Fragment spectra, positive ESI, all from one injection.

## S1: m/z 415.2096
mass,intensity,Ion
402.1106,7.4,
400.0389,6.4,
363.4467,6.4,
362.9840,5.5,
320.9769,6.3,
318.8766,5.2,
313.2044,5.8,
295.1940,9.6,
295.1198,5.7,
287.9633,6.0,
273.0417,6.0,
270.9770,6.1,
259.9782,5.3,
259.9429,5.6,
249.9524,6.3,
248.9811,5.8,
247.9615,5.4,
246.0410,5.7,
232.9614,6.0,
229.8823,6.7,
217.0665,6.0,
192.8885,5.4,
184.9505,5.6,
173.0419,5.7,
156.9836,5.4,
136.9293,5.7,
136.0806,9.6,
135.0811,21.4,C9H11O+
133.0634,7.9,C9H9O+
121.0882,6.4,
120.0873,17.7,
119.0859,100.0,C9H11+
117.0702,5.4,C9H9+
115.9492,5.2,
107.0846,6.2,C8H11+
104.0696,5.4,
Assignment: Best ion formula, uncertain: C24H31O6+. Eluted at 7.8 min.

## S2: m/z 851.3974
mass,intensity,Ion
800.8467,4.0,
782.0513,5.1,
718.3742,4.2,
644.4276,4.8,
637.0573,4.1,
634.6183,4.9,
622.0225,6.0,
603.2592,4.7,
599.4573,4.1,
559.5211,4.1,
543.6202,4.1,
537.1985,3.9,
528.2549,4.0,
521.8340,4.0,
471.4133,4.3,
439.1982,11.4,
438.1930,43.5,
437.1940,100.0,
431.8638,4.1,
424.1889,4.0,
422.0396,4.6,
405.4107,4.3,
354.3828,4.5,
341.2108,4.1,C22H29O3+
318.1769,4.0,
308.1676,4.5,
257.1173,3.9,
248.0900,4.0,
217.0753,3.9,
216.1395,4.5,
194.0456,4.2,
191.1180,3.9,
181.1324,4.2,
136.0806,4.2,
120.0778,6.6,
102.0533,4.5,
Assignment: Best ion formula, uncertain: C48H60NaO12+. Another ion of the same compound would help confirm this. Eluted at 7.8 min.

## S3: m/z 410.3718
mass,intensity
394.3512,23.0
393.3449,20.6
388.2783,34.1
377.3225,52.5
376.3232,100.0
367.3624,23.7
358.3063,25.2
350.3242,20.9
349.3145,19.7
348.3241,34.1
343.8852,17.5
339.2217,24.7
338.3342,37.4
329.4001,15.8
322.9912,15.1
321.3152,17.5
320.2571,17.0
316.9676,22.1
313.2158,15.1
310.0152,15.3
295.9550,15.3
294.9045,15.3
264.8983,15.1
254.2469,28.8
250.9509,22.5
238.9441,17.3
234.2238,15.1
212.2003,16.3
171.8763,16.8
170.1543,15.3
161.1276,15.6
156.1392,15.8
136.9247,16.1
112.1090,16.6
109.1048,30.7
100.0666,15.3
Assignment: Precursor loses NH3 to 393.3449. Small ions: 170.1543 C10H20NO+. Eluted at 8.2 min.

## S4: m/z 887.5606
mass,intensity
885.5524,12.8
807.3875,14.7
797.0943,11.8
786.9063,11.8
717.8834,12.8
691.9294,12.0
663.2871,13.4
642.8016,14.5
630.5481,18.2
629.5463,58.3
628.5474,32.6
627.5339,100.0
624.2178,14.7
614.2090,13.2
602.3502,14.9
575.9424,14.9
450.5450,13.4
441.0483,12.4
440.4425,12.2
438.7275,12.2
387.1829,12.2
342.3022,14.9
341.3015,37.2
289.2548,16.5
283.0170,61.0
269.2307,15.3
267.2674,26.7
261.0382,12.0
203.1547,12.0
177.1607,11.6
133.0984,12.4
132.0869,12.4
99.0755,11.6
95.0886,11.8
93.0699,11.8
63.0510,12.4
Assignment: Tentatively the lipid PI 38:4 (C47H83O13P, [M+H]+). Eluted at 10.1 min.

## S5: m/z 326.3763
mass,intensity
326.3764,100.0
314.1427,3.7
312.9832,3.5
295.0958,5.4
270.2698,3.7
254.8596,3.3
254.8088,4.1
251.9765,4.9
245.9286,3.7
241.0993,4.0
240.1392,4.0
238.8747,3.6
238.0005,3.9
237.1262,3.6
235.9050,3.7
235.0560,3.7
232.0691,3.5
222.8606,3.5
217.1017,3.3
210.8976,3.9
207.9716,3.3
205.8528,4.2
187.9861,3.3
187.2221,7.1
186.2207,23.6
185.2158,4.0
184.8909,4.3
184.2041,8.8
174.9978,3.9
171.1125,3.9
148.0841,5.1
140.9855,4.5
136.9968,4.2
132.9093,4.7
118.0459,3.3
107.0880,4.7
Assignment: [M]+ of C22H48N; a weak lead is Didecyl-dimethylammonium, CCCCCCCCCC[N+](C)(C)CCCCCCCCCC or something close to it. Eluted at 10.1 min.

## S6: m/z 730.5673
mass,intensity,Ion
709.3243,6.1,
670.0191,5.8,
650.5911,5.8,
642.8223,6.1,
638.2084,5.7,
625.5067,6.5,
602.2382,5.4,
593.5693,5.4,
592.5807,6.1,
592.0641,5.4,
576.7311,5.5,
570.9434,5.5,
533.7908,6.0,
517.4382,6.3,C30H62O4P+
491.7784,5.5,
489.8692,6.3,
429.7986,5.8,
380.3331,5.9,
367.3184,9.7,C23H43O3+
349.3170,5.5,
340.2933,7.8,
339.2863,37.9,C21H39O3+
293.2776,5.5,
292.2890,6.3,
276.0063,6.0,
253.2641,5.6,
233.1559,5.6,
185.0754,11.3,
184.0729,100.0,
174.0172,5.4,
173.9621,5.8,
158.0878,5.8,
122.1088,5.5,
111.0792,5.5,C7H11O+
107.0818,6.1,
97.1045,5.6,
Assignment: Best ion formula, uncertain: C41H81NO7P+. Eluted at 10.3 min.

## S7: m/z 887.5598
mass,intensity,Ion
885.5775,8.0,
883.2928,7.9,
861.9463,8.0,
787.9343,8.0,
669.0715,8.6,
658.0543,8.0,
643.8621,8.1,
631.5613,19.8,C41H75O4+
630.5517,26.8,
629.5448,100.0,
628.5354,48.2,
627.5318,79.6,C41H71O4+
607.6864,7.6,
606.5625,7.9,
603.5300,15.2,C39H71O4+
601.3124,8.8,C30H50O10P+
586.3828,7.8,
363.2789,10.3,
342.3039,11.4,
341.3029,29.8,C21H41O3+
337.2667,12.4,
323.9254,8.3,
283.0183,63.5,C8H12O9P+
282.9164,8.0,
269.2271,13.9,C20H29+
268.2697,10.9,
267.2607,7.6,
265.2806,9.0,
227.1866,8.4,
205.0821,8.4,
203.1777,14.2,C15H23+
184.0758,15.2,
171.1243,7.5,
149.1371,8.4,
145.1070,10.2,
123.1159,12.5,C9H15+
Assignment: Probably PI 38:4, C47H83O13P, as [M+H]+. Eluted at 11.2 min.

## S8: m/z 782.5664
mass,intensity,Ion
782.5640,12.2,C44H81NO8P+ precursor
723.4865,4.9,
722.5428,3.6,
721.4648,4.8,
643.5890,2.8,
641.5805,5.1,
601.5147,4.1,C39H69O4+ (C5H12NO4P lost)
600.5168,2.5,
600.4897,3.2,
599.4961,9.5,
597.4844,5.1,
579.5194,2.8,
578.5183,2.8,
577.5186,9.7,C37H69O4+
575.5019,4.1,C37H67O4+
559.6815,2.5,
523.8594,2.6,
497.3419,2.5,
482.2259,2.7,
465.3190,2.5,
417.8351,2.4,
390.3080,3.5,
363.2762,2.7,
361.2672,5.8,
359.2552,2.5,
337.2640,5.7,
282.2975,2.5,
204.0870,5.1,C8H14NO5+
186.0782,3.5,
185.0753,4.9,
184.0728,100.0,
155.0070,2.4,
146.9833,18.6,C4H4O4P+
128.9109,2.3,
125.0031,2.9,
121.1007,2.6,
Assignment: Ion C44H81NO8P+, likely [M+H]+ of C44H80NO8P; structure open. Class: Glycerophospholipids. Eluted at 11.3 min.

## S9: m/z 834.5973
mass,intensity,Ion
832.6426,8.9,
832.5887,6.1,
831.5542,7.9,
777.5977,9.3,
776.5992,10.5,
776.5344,6.5,
775.5546,8.4,
775.5110,8.2,
774.5800,8.5,C46H81NO6P+ (C2H4O2 lost)
748.4852,7.7,C42H71NO8P+ (C6H14 lost)
687.4352,6.0,
653.6110,7.1,
653.5576,9.5,C40H78O4P+ (C8H7NO4 lost)
652.5836,12.1,
652.5307,11.9,C42H70NO4+ (C6H15O4P lost)
651.5328,18.9,
650.5908,12.8,
649.5149,14.5,
627.5161,8.5,
606.5613,6.4,C42H72NO+
605.5500,7.2,C39H73O4+
578.5580,12.0,
578.5123,11.4,C36H68NO4+
411.1697,6.3,
361.2629,7.3,
300.2880,13.0,C18H38NO2+
283.0203,9.7,
207.9975,10.8,
198.1425,6.1,
185.0756,10.3,
185.0372,6.1,
184.0717,100.0,
164.9905,8.3,
155.0117,7.2,
146.9838,15.3,C4H4O4P+
125.0001,9.0,C2H6O4P+
Assignment: Ion C48H85NO8P+, likely [M+H]+ of C48H84NO8P; structure open. Eluted at 11.6 min.

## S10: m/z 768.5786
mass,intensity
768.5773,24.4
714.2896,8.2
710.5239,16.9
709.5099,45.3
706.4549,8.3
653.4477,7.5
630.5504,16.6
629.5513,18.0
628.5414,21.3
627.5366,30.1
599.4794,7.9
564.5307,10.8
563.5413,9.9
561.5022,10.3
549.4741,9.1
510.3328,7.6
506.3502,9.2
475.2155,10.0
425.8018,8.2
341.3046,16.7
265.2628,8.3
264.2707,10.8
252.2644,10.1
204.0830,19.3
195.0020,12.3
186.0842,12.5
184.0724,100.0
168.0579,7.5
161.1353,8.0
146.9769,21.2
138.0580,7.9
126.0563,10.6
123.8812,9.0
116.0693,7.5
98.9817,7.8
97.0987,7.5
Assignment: Small ions: 116.0693 C5H10NO2+. Eluted at 11.7 min.

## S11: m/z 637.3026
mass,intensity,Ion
637.2990,42.6,C33H51O8P2+ precursor
605.5495,6.3,
583.2527,5.8,C29H45O8P2+ (C4H6 lost)
582.2437,27.3,
581.3851,5.5,
581.2415,100.0,C29H43O8P2+ (C4H8 lost)
567.2735,7.0,
548.3361,5.7,
526.1747,14.4,
525.2772,6.9,C31H42O5P+ (C2H9O3P lost)
525.1790,34.3,C25H35O8P2+ (C8H16 lost)
509.2496,6.0,
495.4353,5.4,
469.1243,13.7,
443.4805,5.9,
439.9543,6.0,
433.4373,6.2,
394.0873,6.4,
393.0854,40.8,C15H23O8P2+
364.2671,11.4,
356.1649,6.4,
351.1832,5.5,C16H33O4P2+
338.0205,6.2,
337.0212,38.4,
316.9890,5.8,
308.9510,5.4,
264.2690,5.6,
260.9981,10.0,
252.2643,6.8,
208.0318,5.5,
167.0343,5.3,C8H7O4+
165.0161,5.9,
163.0194,7.8,
160.0810,5.4,
117.0685,5.5,C9H9+
97.0987,5.4,
Assignment: Best ion formula, uncertain: C33H51O8P2+. Eluted at 11.7 min.
Ranked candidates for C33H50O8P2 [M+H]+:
- CC(C)(C)c1ccc(OP2(=O)OCC3(CO2)COP(=O)(Oc2ccc(C(C)(C)C)cc2C(C)(C)C)OC3)c(C(C)(C)C)c1, p=47%
- something else, p=53%

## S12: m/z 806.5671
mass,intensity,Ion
806.5607,11.6,C46H81NO8P+ precursor
804.5464,6.3,
751.5171,9.8,
750.5139,4.8,
749.5099,15.1,C43H74O8P+ (C3H7N lost)
748.5668,3.4,
747.4824,5.7,
746.4925,4.2,
662.6109,4.9,
627.5985,4.6,
627.5259,11.2,
626.5858,4.3,C42H76NO2+ (C4H5O6P lost)
625.5161,10.7,
623.4894,5.1,
622.4841,3.2,
621.4779,5.3,
620.5745,3.8,
619.5468,4.7,
606.5469,4.8,
605.7109,3.3,
605.5503,6.7,C39H73O4+
604.5240,6.6,
592.7908,3.7,
577.5167,3.9,
549.5110,4.0,
504.3346,5.9,
477.2414,4.8,C26H38O6P+
361.2800,3.3,
267.2663,4.5,C18H35O+
204.0835,3.2,
185.0729,9.6,
184.0728,100.0,
175.1480,3.2,
149.1372,3.4,
146.9814,39.7,
121.1036,5.7,
Assignment: Ion C46H81NO8P+, likely [M+H]+ of C46H80NO8P; structure open. Class: Glycerophospholipids. Eluted at 12.1 min.

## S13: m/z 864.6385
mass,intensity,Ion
864.6496,29.0,C50H91NO8P+ precursor
862.6219,8.1,
847.0013,4.4,
807.5690,6.4,
806.6010,5.0,C47H85NO7P+ (C3H6O lost)
805.5682,7.0,C47H82O8P+ (C3H9N lost)
695.0380,4.6,
681.5813,9.0,
680.5685,4.4,C41H79NO4P+ (C9H12O4 lost)
679.5719,5.4,
678.5624,9.1,
669.8905,4.4,
662.3193,4.4,
661.5909,6.9,
606.5527,17.4,C35H77NO4P+
605.5467,22.5,C39H73O4+
604.5300,9.8,C38H70NO4+
603.5308,33.5,C39H71O4+
601.5150,4.8,C39H69O4+
558.5851,4.4,
552.3654,4.9,C27H55NO8P+
480.2744,6.0,
457.1979,4.6,
338.0092,4.4,
267.2630,7.2,
265.2515,8.9,C18H33O+
263.2399,4.6,
208.0017,6.7,
204.0885,10.7,
185.0779,14.8,
184.0724,100.0,
146.9798,19.8,
139.0560,4.6,
137.1344,4.6,
121.1036,7.6,
98.1014,4.7,
Assignment: Ion C50H91NO8P+, likely [M+H]+ of C50H90NO8P; structure open. A better scan would help confirm this. Eluted at 12.2 min.

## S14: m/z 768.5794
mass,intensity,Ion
768.5791,50.1,
766.5740,10.7,
766.0276,5.6,
727.5787,6.4,
710.5242,17.6,
709.5115,60.6,C39H75NaO7P+ (C3H9N lost)
708.4951,9.7,
707.5036,11.1,
631.5534,8.0,
630.5698,9.2,
629.5440,14.7,
628.5461,8.4,
627.5302,20.0,
586.5171,6.5,C36H69NNaO3+ (C6H15O4P lost)
580.5188,6.1,
577.5032,8.3,
564.5449,9.2,
563.5376,19.5,
458.3432,5.5,
379.2781,8.5,C21H40NaO4+
363.2838,15.2,C21H40NaO3+
341.3047,6.6,C21H41O3+
340.2815,8.6,
297.2847,5.8,
280.2680,5.5,
195.0014,6.4,C3H9NaO6P+
192.0106,6.6,
185.0749,10.8,
184.0731,100.0,
164.0057,8.3,
146.9799,24.5,
131.0801,5.5,
129.0783,5.5,
124.9979,5.6,
111.1156,5.5,C8H15+
97.1084,6.4,
Assignment: Best ion formula, uncertain: C42H84NNaO7P+. A better scan would help confirm this. Eluted at 12.2 min.

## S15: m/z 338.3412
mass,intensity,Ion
338.3398,100.0,C22H44NO+ precursor
321.3143,50.7,C22H41O+ (NH3 lost)
303.3027,62.3,C22H39+ (H2O + NH3 lost)
296.3273,29.0,
254.2457,26.0,C16H32NO+ (C6H12 lost)
247.2391,19.4,
240.2260,22.4,
226.2125,28.5,
212.1979,23.7,
198.1822,19.9,
184.1671,27.6,
177.1630,48.9,C13H21+ (C9H23NO lost)
170.1518,35.6,
167.1447,20.6,
163.1477,35.8,C12H19+ (C10H25NO lost)
156.1391,21.0,
153.1263,38.6,C10H17O+ (C12H27N lost)
150.1327,20.1,
149.1323,44.1,C11H17+ (C11H27NO lost)
142.1213,32.0,C8H16NO+ (C14H28 lost)
139.1113,45.2,C9H15O+ (C13H29N lost)
136.1209,19.2,
135.1162,72.6,C10H15+
128.1077,37.0,C7H14NO+
125.0953,39.0,C8H13O+
123.1167,27.6,C9H15+
121.1009,54.6,C9H13+
114.0915,37.2,C6H12NO+
111.1181,27.8,
111.0797,31.3,C7H11O+
109.1012,51.3,C8H13+
107.0844,48.9,C8H11+
100.0764,37.4,C5H10NO+
97.1018,20.1,C7H13+
95.0868,57.3,
91.0557,19.2,
Assignment: Tentatively the lipid FA 22:1 amide (C22H43NO, [M+H]+). Eluted at 12.3 min.

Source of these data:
Source given for the study: Mus musculus
MS platform: maXis
Preparation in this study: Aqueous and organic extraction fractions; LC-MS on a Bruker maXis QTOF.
Title: Mouse dataset
